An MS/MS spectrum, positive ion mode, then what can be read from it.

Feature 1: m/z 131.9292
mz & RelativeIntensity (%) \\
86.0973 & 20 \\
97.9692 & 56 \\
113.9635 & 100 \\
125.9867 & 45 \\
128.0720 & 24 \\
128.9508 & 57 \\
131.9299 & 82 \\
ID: Reads as inorganic or metal-containing ion. RT = 23 s

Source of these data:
Source: Kyphosus hawaiiensis
MS platform: maXis
Preparation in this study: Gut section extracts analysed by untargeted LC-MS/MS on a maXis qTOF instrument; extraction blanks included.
Material: stomach
Treatment: mixed Sargassum and Gracilaria diet
Setting: farmed
Study: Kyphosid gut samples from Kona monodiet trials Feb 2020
